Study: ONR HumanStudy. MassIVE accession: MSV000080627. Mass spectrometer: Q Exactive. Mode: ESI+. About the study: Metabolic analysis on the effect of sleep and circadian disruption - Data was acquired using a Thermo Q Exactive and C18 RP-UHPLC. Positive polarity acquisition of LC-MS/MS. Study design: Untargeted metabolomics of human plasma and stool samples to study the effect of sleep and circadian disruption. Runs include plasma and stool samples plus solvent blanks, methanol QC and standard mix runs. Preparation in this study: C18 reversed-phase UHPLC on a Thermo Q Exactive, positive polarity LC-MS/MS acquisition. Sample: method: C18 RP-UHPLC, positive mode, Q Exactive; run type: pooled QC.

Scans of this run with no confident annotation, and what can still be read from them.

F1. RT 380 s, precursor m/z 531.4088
105.0004 Th, 100.0 = C3H5O2S+
90.9765 Th, 56.3
73.0286 Th, 40.4 = C3H5O2+
57.0703 Th, 34.4 = C4H9+
158.9642 Th, 32.7
71.0858 Th, 29.8 = C5H11+
103.0401 Th, 26.1 = C4H7O3+
85.1012 Th, 15.9 = C6H13+
185.1563 Th, 13.1
226.9550 Th, 12.8
What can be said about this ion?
Likely Didodecyl 3,3'-sulphinylbispropionate, CCCCCCCCCCCCOC(=O)CC[S+]([O-])CCC(=O)OCCCCCCCCCCCC or a close isomer (C30H58O5S, [M+H]+). Confidence 0.71.
Chance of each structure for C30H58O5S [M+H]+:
- Didodecyl 3,3'-sulphinylbispropionate, CCCCCCCCCCCCOC(=O)CC[S+]([O-])CCC(=O)OCCCCCCCCCCCC: 0.71
- none of these: 0.29

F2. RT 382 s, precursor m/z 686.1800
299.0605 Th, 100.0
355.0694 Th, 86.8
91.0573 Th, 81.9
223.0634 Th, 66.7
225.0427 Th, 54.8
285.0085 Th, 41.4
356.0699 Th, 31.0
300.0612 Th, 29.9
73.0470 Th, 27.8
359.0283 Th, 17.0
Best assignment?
Likely siloxane background ion. Confidence 0.95.

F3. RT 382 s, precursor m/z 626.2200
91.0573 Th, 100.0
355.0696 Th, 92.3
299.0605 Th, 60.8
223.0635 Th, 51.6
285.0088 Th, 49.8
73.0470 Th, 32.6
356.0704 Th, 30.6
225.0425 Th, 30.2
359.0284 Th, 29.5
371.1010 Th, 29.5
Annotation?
Likely siloxane background ion. Confidence 0.95.

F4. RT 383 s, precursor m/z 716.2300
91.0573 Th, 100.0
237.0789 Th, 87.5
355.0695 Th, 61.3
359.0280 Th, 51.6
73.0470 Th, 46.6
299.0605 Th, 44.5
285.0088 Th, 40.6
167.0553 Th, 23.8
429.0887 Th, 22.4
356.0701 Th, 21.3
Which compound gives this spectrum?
Likely siloxane background ion. Confidence 0.95.

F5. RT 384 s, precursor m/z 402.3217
127.1117 Th, 100.0 = C8H15O+
158.9638 Th, 31.5
90.9767 Th, 25.5
109.1012 Th, 19.9 = C8H13+
129.0560 Th, 12.3 = C6H9O3+
128.1152 Th, 11.8
147.0652 Th, 10.4 = C6H11O4+
111.0452 Th, 6.9 = C6H7O2+
273.1521 Th, 5.5
57.0343 Th, 5.4 = C3H5O+
Best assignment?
Ion C22H44NO5+, likely [M+NH4]+ of C22H40O5; structure open. Confidence 0.80.

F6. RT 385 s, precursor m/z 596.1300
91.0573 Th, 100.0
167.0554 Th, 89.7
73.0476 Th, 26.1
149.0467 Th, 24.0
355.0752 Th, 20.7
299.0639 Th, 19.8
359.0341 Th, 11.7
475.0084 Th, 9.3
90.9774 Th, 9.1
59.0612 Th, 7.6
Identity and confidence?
Likely siloxane background ion. Confidence 0.95.

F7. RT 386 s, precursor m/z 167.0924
125.0822 Th, 100.0 = C5H9N4+ (loss of C2H2O)
124.0869 Th, 61.4 = C6H10N3+ (loss of HNCO)
120.0810 Th, 27.3
69.0455 Th, 15.0 = C3H5N2+ (loss of C4H6N2O)
125.0730 Th, 13.2
167.0943 Th, 12.8 = C7H11N4O+ precursor
109.0768 Th, 10.8 = C6H9N2+ (loss of CH2N2O)
126.1033 Th, 9.8
86.0607 Th, 6.3 = C4H8NO+ (loss of C3H3N3)
83.0609 Th, 6.2 = C4H7N2+ (loss of C3H4N2O)
Annotation?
Ion C7H11N4O+, likely [M+H]+ of C7H10N4O; structure open. Likely class: Organonitrogen compounds. Confidence 0.90.
Chance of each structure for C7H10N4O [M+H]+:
- CC(=O)Nc1nc(C)nc(C)n1 (in silico): 0.06
- CC(=O)Nc1nnc(C)c(C)n1 (in silico): 0.05
- N-[6-(methylamino)pyrimidin-4-yl]acetamide, CNc1cc(NC(C)=O)ncn1: 0.04
- none of these: 0.85

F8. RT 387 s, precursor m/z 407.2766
407.2769 Th, 100.0 = C22H40NaO5+ precursor
281.1716 Th, 13.2 = C14H26NaO4+
89.0596 Th, 9.8
360.3257 Th, 9.4
195.1253 Th, 5.1
133.0871 Th, 4.5
184.8911 Th, 2.6
361.3304 Th, 2.3
73.0289 Th, 2.0 = C3H5O2+
57.0705 Th, 1.9 = C4H9+
What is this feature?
Ion C22H40NaO5+, likely [M+Na]+ of C22H40O5; structure open. Another ion of the same compound would help confirm this. Confidence 0.79.

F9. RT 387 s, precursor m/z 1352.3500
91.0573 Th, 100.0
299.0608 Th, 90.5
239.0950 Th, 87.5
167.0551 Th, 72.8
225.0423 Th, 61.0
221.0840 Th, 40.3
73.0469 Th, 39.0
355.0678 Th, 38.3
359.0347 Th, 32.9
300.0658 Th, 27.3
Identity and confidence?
Likely siloxane background ion. Confidence 0.95.

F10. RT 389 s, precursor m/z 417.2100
417.2092 Th, 100.0 = C18H34NaO9+ precursor
327.1767 Th, 30.7 = C15H28NaO6+ (loss of C3H6O3)
387.1999 Th, 21.4 = C17H32NaO8+ (loss of CH2O)
69.0706 Th, 14.0 = C5H9+
325.2161 Th, 13.3
90.9774 Th, 12.9
357.1949 Th, 11.4
185.1550 Th, 8.4 = C11H21O2+
80.9484 Th, 6.1
127.1125 Th, 5.6 = C8H15O+
What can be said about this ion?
Ion C18H34NaO9+, likely [M+Na]+ of C18H34O9; structure open. Another ion of the same compound would help confirm this. Confidence 0.89.

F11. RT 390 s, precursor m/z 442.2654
185.1536 Th, 100.0 = C11H21O2+
103.0389 Th, 85.6 = C4H7O3+
155.1428 Th, 72.8 = C10H19O+
90.9774 Th, 19.2
73.0292 Th, 18.7 = C3H5O2+
203.1667 Th, 18.0
69.0707 Th, 17.9 = C5H9+
123.1180 Th, 17.7 = C9H15+
107.9678 Th, 15.3
327.2325 Th, 14.2
Annotation?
Ion C19H40NO10+, likely [M+NH4]+ of C19H36O10; structure open. Confidence 0.81.

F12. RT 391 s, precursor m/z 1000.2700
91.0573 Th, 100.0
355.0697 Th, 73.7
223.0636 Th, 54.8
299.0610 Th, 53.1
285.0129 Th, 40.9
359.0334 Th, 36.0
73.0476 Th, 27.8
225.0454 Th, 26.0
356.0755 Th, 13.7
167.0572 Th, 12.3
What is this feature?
Likely siloxane background ion. Confidence 0.95.

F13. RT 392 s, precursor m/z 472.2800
103.0387 Th, 100.0 = C4H7O3+
185.1536 Th, 85.9 = C11H21O2+
158.9639 Th, 72.8
155.1451 Th, 57.5
90.9774 Th, 32.9
64.9781 Th, 17.8
69.0704 Th, 14.7 = C5H9+
203.1662 Th, 10.9
215.1663 Th, 9.1
61.0291 Th, 8.5 = C2H5O2+
Best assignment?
Tentative composition C20H42NO11+. This scan alone may not settle the call. Confidence 0.76.

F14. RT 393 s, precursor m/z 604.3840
177.1274 Th, 100.0 = C12H17O+
263.1636 Th, 65.6 = C16H23O3+
207.1016 Th, 65.1 = C12H15O3+
87.0440 Th, 43.7 = C4H7O2+
121.0648 Th, 16.6 = C8H9O+
178.1308 Th, 14.1
163.0752 Th, 12.6 = C10H11O2+
264.1670 Th, 12.5
208.1049 Th, 9.3
219.1379 Th, 6.9 = C14H19O2+
Identity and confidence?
Tentatively Cc1cc(CCC(=O)OCCOCCOCCOC(=O)CCc2cc(C)c(O)c(C(C)(C)C)c2)cc(C(C)(C)C)c1O (C34H50O8, [M+NH4]+). Likely class: Benzene and substituted derivatives. Confidence 0.65.
Chance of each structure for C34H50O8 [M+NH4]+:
- Cc1cc(CCC(=O)OCCOCCOCCOC(=O)CCc2cc(C)c(O)c(C(C)(C)C)c2)cc(C(C)(C)C)c1O: 0.65
- none of these: 0.35

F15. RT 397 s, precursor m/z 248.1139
161.0820 Th, 100.0 = C8H9N4+ (loss of C3H5NO2)
179.0927 Th, 82.1 = C8H11N4O+ (loss of C3H3NO)
137.0823 Th, 55.7 = C6H9N4+
220.1191 Th, 27.3 = C10H14N5O+ (loss of CO)
207.0876 Th, 11.5 = C9H11N4O2+ (loss of C2H3N)
162.0860 Th, 11.0
165.0770 Th, 8.8 = C7H9N4O+ (loss of C4H5NO)
180.0966 Th, 8.6
202.1089 Th, 8.3 = C10H12N5+ (loss of CH2O2)
95.0603 Th, 7.0 = C5H7N2+
What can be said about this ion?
Tentative composition C11H14N5O2+. Confidence 0.61.

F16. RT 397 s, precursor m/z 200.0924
161.0820 Th, 100.0 = C8H9N4+ (loss of C2HN)
120.0557 Th, 12.2 = C6H6N3+ (loss of C4H4N2)
179.0926 Th, 9.2
118.0400 Th, 6.9 = C6H4N3+ (loss of C4H6N2)
159.0665 Th, 6.5 = C8H7N4+ (loss of C2H3N)
136.0506 Th, 6.4
160.0744 Th, 4.9
66.0341 Th, 4.3 = C4H4N+
200.0955 Th, 3.8
93.0447 Th, 3.7
What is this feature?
Tentative composition C10H10N5+. This spectrum alone may not be enough to confirm it. Confidence 0.54.

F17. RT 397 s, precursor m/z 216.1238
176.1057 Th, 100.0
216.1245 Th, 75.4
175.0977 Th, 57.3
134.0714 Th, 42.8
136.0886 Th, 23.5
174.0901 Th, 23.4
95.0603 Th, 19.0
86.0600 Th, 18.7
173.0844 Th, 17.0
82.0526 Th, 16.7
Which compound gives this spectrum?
Formula candidates: C10H18NO4+ (score 0.55, explains 62%). Under C10H18NO4+: fragment formulas: 175.0977 C8H15O4+, 86.0600 C4H8NO+. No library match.

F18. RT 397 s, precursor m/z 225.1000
179.0927 Th, 100.0 = C8H11N4O+ (loss of CH2O2)
137.0822 Th, 81.2 = C6H9N4+ (loss of C3H4O3)
165.0770 Th, 60.3 = C7H9N4O+ (loss of C2H4O2)
183.0878 Th, 39.7 = C7H11N4O2+ (loss of C2H2O)
157.0057 Th, 29.3
113.0821 Th, 22.6 = C4H9N4+
185.0007 Th, 22.5
113.9636 Th, 19.9
131.9744 Th, 18.0
155.0926 Th, 17.5 = C6H11N4O+ (loss of C3H2O2)
Best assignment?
Ion C9H13N4O3+, likely [M+H]+ of C9H12N4O3; structure open. Confidence 0.76.
